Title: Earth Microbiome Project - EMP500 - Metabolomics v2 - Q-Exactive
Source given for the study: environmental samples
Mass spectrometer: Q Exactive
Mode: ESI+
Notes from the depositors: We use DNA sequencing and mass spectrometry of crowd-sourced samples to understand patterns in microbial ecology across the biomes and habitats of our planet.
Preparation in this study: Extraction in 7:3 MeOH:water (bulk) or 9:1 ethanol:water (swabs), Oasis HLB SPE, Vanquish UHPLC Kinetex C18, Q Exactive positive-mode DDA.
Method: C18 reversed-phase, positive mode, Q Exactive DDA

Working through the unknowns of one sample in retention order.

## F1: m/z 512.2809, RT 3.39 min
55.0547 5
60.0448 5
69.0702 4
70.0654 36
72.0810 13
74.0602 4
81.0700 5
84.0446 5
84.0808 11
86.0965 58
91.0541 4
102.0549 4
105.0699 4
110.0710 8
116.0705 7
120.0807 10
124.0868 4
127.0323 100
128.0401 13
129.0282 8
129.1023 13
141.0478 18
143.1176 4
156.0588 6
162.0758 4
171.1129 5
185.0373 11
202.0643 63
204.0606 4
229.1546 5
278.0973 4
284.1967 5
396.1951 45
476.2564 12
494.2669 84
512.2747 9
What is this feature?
Small ions: 129.1023 C6H13N2O+, 120.0807 C8H10N+, 116.0705 C5H10NO2+, 110.0710 C5H8N3+, 86.0965 C5H12N+, 84.0808 C5H10N+, 84.0446 C4H6NO+, 81.0700 C6H9+, 72.0810 C4H10N+, 70.0654 C4H8N+, 60.0448 C2H6NO+. No confident formula. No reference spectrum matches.

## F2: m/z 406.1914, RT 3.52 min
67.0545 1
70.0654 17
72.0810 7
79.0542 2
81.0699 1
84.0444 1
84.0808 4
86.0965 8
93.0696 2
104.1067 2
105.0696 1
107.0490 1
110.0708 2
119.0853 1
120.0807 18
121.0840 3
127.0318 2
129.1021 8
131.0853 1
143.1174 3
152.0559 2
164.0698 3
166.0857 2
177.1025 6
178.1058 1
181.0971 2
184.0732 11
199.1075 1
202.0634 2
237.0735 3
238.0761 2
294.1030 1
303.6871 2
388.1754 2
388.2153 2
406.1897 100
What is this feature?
Small ions: 129.1021 C6H13N2O+, 120.0807 C8H10N+, 119.0853 C9H11+, 110.0708 C5H8N3+, 107.0490 C7H7O+, 105.0696 C8H9+, 104.1067 C5H14NO+, 93.0696 C7H9+, 86.0965 C5H12N+, 84.0808 C5H10N+, 84.0444 C4H6NO+, 81.0699 C6H9+, 79.0542 C6H7+, 72.0810 C4H10N+, 70.0654 C4H8N+, 67.0545 C5H7+. No confident formula. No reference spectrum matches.

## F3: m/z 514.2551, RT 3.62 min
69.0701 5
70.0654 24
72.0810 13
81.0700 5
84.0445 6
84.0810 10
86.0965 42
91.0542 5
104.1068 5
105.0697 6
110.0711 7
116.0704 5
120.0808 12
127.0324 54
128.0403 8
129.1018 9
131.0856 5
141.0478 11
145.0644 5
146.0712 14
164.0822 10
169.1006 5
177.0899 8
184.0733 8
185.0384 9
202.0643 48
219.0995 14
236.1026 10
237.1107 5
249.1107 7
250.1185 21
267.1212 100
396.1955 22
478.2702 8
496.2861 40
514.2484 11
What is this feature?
Small ions: 169.1006 C13H13+, 146.0712 C8H8N3+, 120.0808 C8H10N+, 110.0711 C5H8N3+, 105.0697 C8H9+, 104.1068 C5H14NO+, 91.0542 C7H7+, 86.0965 C5H12N+, 84.0810 C5H10N+, 84.0445 C4H6NO+, 72.0810 C4H10N+, 70.0654 C4H8N+. No confident formula. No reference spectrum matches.

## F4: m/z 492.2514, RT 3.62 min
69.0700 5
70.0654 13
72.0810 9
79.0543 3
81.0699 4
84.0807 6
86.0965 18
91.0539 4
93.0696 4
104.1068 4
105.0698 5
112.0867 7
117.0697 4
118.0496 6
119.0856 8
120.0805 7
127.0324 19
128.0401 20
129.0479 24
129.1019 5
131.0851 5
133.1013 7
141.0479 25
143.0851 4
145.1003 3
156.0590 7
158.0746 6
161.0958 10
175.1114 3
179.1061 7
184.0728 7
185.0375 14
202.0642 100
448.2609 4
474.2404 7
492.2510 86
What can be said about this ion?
Small ions: 133.1013 C10H13+, 120.0805 C8H10N+, 119.0856 C9H11+, 118.0496 C4H8NO3+, 112.0867 C5H10N3+, 105.0698 C8H9+, 86.0965 C5H12N+, 84.0807 C5H10N+, 72.0810 C4H10N+, 70.0654 C4H8N+. Tentative formulas, best first: C25H38N3O5S+ 0.29. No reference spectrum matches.

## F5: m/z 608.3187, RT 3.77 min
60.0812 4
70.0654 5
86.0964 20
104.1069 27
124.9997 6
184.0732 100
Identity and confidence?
Small ions: 104.1069 C5H14NO+, 86.0964 C5H12N+. No confident formula. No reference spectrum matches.

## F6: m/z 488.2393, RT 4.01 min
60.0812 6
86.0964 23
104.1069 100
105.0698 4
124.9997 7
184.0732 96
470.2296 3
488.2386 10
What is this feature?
Tentative formulas, best first: C23H39NO8P+ 0.68. The first would be C23H38NO8P as [M+H]+. Assuming C23H39NO8P+: peaks explained: 184.0732 C5H15NO4P+, 124.9997 C2H6O4P+, 105.0698 C8H9+, 104.1069 C5H14NO+, 86.0964 C5H12N+, 60.0812 C3H10N+. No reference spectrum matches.

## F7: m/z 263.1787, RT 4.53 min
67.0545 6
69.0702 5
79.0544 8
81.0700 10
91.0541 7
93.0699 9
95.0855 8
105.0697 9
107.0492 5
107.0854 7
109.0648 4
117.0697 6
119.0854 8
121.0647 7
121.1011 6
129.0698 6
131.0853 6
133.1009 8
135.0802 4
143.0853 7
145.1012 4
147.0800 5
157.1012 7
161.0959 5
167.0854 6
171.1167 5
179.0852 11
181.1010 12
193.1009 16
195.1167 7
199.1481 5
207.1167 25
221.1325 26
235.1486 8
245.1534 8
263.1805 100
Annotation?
Ion formula probably C20H23+. Estimated probability 0.80.
Assigned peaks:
263.1805 C20H23+ precursor
235.1486 C18H19+ (loss of C2H4)
221.1325 C17H17+ (loss of C3H6)
207.1167 C16H15+ (loss of C4H8)
199.1481 C15H19+ (loss of C5H4)
195.1167 C15H15+ (loss of C5H8)
193.1009 C15H13+ (loss of C5H10)
181.1010 C14H13+ (loss of C6H10)
179.0852 C14H11+ (loss of C6H12)
171.1167 C13H15+ (loss of C7H8)
167.0854 C13H11+ (loss of C7H12)
157.1012 C12H13+ (loss of C8H10)
145.1012 C11H13+ (loss of C9H10)
143.0853 C11H11+ (loss of C9H12)
133.1009 C10H13+ (loss of C10H10)
129.0698 C10H9+ (loss of C10H14)
121.1011 C9H13+ (loss of C11H10)
119.0854 C9H11+ (loss of C11H12)
117.0697 C9H9+ (loss of C11H14)
107.0854 C8H11+ (loss of C12H12)
105.0697 C8H9+ (loss of C12H14)
95.0855 C7H11+ (loss of C13H12)
93.0699 C7H9+ (loss of C13H14)
91.0541 C7H7+ (loss of C13H16)
81.0700 C6H9+ (loss of C14H14)
79.0544 C6H7+ (loss of C14H16)
69.0702 C5H9+ (loss of C15H14)
67.0545 C5H7+ (loss of C15H16)

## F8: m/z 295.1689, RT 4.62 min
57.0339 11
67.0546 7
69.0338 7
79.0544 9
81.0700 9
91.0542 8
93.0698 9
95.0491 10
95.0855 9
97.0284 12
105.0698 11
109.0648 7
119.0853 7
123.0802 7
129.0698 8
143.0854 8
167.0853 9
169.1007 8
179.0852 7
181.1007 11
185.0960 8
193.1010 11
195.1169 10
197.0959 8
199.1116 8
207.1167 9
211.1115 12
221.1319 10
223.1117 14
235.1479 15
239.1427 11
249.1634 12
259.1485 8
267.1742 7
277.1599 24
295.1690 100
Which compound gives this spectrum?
The ion is C20H23O2+. Estimated probability 1.00.
Assigned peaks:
295.1690 C20H23O2+ precursor
267.1742 C19H23O+ (loss of CO)
259.1485 C20H19+ (loss of 2 H2O)
249.1634 C19H21+ (loss of CH2O2)
239.1427 C17H19O+ (loss of C3H4O)
235.1479 C18H19+ (loss of C2H4O2)
223.1117 C16H15O+ (loss of C4H8O)
221.1319 C17H17+ (loss of C3H6O2)
211.1115 C15H15O+ (loss of C5H8O)
207.1167 C16H15+ (loss of C4H8O2)
199.1116 C14H15O+ (loss of C6H8O)
197.0959 C14H13O+ (loss of C6H10O)
195.1169 C15H15+ (loss of C5H8O2)
193.1010 C15H13+ (loss of C5H10O2)
185.0960 C13H13O+ (loss of C7H10O)
181.1007 C14H13+ (loss of C6H10O2)
179.0852 C14H11+ (loss of C6H12O2)
169.1007 C13H13+ (loss of C7H10O2)
167.0853 C13H11+ (loss of C7H12O2)
143.0854 C11H11+ (loss of C9H12O2)
129.0698 C10H9+ (loss of C10H14O2)
123.0802 C8H11O+ (loss of C12H12O)
119.0853 C9H11+ (loss of C11H12O2)
109.0648 C7H9O+ (loss of C13H14O)
105.0698 C8H9+ (loss of C12H14O2)
97.0284 C5H5O2+ (loss of C15H18)
95.0855 C7H11+
95.0491 C6H7O+
93.0698 C7H9+
91.0542 C7H7+
81.0700 C6H9+
79.0544 C6H7+
69.0338 C4H5O+
67.0546 C5H7+
57.0339 C3H5O+

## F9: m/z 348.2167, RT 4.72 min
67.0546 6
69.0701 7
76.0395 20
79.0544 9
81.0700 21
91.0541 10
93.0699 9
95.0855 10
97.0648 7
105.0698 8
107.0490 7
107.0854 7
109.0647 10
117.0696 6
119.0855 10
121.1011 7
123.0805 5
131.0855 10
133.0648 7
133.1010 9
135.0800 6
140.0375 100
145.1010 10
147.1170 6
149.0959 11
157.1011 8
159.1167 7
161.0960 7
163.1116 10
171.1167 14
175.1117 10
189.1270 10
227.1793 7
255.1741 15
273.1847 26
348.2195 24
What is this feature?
Ion formula probably C20H30NO4+. Estimated probability 0.84.
Assigned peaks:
348.2195 C20H30NO4+ precursor
273.1847 C18H25O2+ (loss of C2H5NO2)
255.1741 C18H23O+ (loss of C2H7NO3)
227.1793 C17H23+ (loss of C3H7NO4)
189.1270 C13H17O+ (loss of C7H13NO3)
175.1117 C12H15O+ (loss of C8H15NO3)
171.1167 C13H15+ (loss of C7H15NO4)
163.1116 C11H15O+ (loss of C9H15NO3)
161.0960 C11H13O+ (loss of C9H17NO3)
159.1167 C12H15+ (loss of C8H15NO4)
157.1011 C12H13+ (loss of C8H17NO4)
149.0959 C10H13O+ (loss of C10H17NO3)
147.1170 C11H15+
145.1010 C11H13+
135.0800 C9H11O+
133.1010 C10H13+
133.0648 C9H9O+
123.0805 C8H11O+
121.1011 C9H13+
119.0855 C9H11+
117.0696 C9H9+
109.0647 C7H9O+
107.0854 C8H11+
107.0490 C7H7O+
105.0698 C8H9+
97.0648 C6H9O+
95.0855 C7H11+
93.0699 C7H9+
91.0541 C7H7+
81.0700 C6H9+
79.0544 C6H7+
76.0395 C2H6NO2+
69.0701 C5H9+
67.0546 C5H7+

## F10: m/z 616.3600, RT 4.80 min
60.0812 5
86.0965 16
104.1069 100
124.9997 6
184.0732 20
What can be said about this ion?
Tentative formulas, best first: C31H55NO9P+ 0.82; C36H51NNaO6+ 0.11. The first would be C31H54NO9P as [M+H]+. Assuming C31H55NO9P+: main product ions: 184.0732 C5H15NO4P+, 124.9997 C2H6O4P+, 104.1069 C5H14NO+, 86.0965 C5H12N+, 60.0812 C3H10N+. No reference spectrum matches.

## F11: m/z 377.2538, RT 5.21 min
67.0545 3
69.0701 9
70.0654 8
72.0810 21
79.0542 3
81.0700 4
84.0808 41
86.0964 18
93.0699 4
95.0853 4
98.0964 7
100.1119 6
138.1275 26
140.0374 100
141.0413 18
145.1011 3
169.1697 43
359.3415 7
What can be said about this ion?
Small ions: 169.1697 C10H21N2+, 138.1275 C9H16N+, 100.1119 C6H14N+, 98.0964 C6H12N+, 86.0964 C5H12N+, 84.0808 C5H10N+, 72.0810 C4H10N+, 70.0654 C4H8N+, 69.0701 C5H9+. Tentative formulas, best first: C20H33N4O3+ 0.18. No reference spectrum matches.

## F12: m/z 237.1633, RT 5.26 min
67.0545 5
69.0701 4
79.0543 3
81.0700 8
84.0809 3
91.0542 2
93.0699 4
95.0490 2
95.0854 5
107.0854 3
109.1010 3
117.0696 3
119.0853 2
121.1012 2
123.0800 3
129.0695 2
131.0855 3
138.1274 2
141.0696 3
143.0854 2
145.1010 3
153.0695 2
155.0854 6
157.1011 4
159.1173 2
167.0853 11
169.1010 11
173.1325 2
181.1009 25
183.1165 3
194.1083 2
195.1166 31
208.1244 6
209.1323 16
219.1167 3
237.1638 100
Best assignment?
Mass differences fit C2H4 to 209.1323, C3H6 to 195.1166, C4H8 to 181.1009, C5H8 to 169.1010. Small ions: 173.1325 C13H17+, 169.1010 C13H13+, 159.1173 C12H15+, 157.1011 C12H13+, 155.0854 C12H11+, 145.1010 C11H13+, 143.0854 C11H11+, 141.0696 C11H9+, 129.0695 C10H9+, 121.1012 C9H13+, 119.0853 C9H11+, 117.0696 C9H9+, 107.0854 C8H11+, 93.0699 C7H9+, 91.0542 C7H7+, 81.0700 C6H9+, 79.0543 C6H7+, 69.0701 C5H9+, 67.0545 C5H7+. No confident formula. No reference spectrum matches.

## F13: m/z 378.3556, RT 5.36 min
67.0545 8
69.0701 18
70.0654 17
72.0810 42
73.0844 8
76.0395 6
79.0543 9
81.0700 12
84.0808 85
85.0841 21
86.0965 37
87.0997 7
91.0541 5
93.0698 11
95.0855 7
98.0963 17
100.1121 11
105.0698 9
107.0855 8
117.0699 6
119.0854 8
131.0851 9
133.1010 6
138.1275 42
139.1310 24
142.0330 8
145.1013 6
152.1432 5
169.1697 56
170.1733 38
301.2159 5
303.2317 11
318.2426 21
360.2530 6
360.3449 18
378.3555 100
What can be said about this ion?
Ion C24H45N2O+, likely [M+H]+ of C24H44N2O; structure open. The selected precursor is its M+1 isotope peak. Estimated probability 0.77.

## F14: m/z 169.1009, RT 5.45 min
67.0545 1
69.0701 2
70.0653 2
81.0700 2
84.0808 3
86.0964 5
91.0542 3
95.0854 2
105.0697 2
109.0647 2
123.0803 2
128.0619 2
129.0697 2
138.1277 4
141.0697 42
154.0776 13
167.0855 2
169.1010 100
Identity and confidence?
Mass differences fit C2H4 to 141.0697. Small ions: 141.0697 C11H9+, 91.0542 C7H7+, 81.0700 C6H9+. No confident formula. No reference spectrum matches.

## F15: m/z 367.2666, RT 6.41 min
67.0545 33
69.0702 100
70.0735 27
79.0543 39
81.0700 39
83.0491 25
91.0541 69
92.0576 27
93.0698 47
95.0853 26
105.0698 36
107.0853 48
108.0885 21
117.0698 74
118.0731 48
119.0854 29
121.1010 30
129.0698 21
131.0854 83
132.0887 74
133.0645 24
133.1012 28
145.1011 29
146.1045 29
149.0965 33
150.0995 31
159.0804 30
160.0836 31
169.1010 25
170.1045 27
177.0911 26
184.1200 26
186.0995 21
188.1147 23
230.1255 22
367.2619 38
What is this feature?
Small ions: 149.0965 C10H13O+, 145.1011 C11H13+, 133.1012 C10H13+, 129.0698 C10H9+, 121.1010 C9H13+, 119.0854 C9H11+, 117.0698 C9H9+, 107.0853 C8H11+, 105.0698 C8H9+, 95.0853 C7H11+, 93.0698 C7H9+, 91.0541 C7H7+, 83.0491 C5H7O+, 81.0700 C6H9+, 79.0543 C6H7+, 69.0702 C5H9+, 67.0545 C5H7+. No confident formula. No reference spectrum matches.

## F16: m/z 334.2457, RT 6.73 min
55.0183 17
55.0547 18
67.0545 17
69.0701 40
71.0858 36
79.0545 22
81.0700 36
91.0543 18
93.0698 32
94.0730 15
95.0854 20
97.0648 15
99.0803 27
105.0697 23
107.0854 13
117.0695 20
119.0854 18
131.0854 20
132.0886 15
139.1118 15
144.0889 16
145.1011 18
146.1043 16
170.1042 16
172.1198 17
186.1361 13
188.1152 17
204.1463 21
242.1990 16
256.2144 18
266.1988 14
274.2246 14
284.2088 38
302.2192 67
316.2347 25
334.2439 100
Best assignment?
The ion is C21H33O3+. The selected precursor is its M+1 isotope peak. Estimated probability 0.97.
